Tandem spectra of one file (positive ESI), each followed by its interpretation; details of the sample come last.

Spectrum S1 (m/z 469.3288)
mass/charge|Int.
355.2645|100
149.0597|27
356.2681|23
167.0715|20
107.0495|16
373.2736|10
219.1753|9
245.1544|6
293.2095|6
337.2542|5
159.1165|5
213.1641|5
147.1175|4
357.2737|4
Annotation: Ranked ion formulas (unconfirmed): C25H45N2O6+ (94% of fragment height). RT = 312 s

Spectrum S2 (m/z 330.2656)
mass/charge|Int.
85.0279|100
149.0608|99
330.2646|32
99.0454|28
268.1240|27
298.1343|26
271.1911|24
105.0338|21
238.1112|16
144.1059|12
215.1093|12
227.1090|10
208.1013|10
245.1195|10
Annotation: The ion is C18H36NO4+. Class: Fatty Acyls. A better scan would help confirm this. Confidence 0.96. RT = 307 s.
Peak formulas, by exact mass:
85.0279 = C4H5O2+
99.0454 = C5H7O2+
105.0338 = C7H5O+
149.0608 = C9H9O2+
271.1911 = C15H27O4+ (C3H9N lost)
330.2646 = C18H36NO4+ precursor

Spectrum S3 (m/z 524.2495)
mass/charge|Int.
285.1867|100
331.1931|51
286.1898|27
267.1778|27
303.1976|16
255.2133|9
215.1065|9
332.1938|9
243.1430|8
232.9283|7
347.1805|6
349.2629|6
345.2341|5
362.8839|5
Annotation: C26H38NO10+; most likely C26H34O10 as [M+NH4]+. No structure assigned. Confidence 0.86. RT = 308 s.
Peak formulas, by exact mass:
215.1065 = C14H15O2+
255.2133 = C19H27+
285.1867 = C19H25O2+
303.1976 = C19H27O3+
331.1931 = C20H27O4+

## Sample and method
Organism or sample type: Homo sapiens
Instrument: impact
Study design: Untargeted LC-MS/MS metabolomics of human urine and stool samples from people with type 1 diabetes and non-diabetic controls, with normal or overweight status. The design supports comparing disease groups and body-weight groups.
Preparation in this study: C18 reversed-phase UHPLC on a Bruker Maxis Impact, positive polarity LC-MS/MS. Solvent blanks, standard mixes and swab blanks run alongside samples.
Clinical group: type 1 diabetes
Material: Urine
Method: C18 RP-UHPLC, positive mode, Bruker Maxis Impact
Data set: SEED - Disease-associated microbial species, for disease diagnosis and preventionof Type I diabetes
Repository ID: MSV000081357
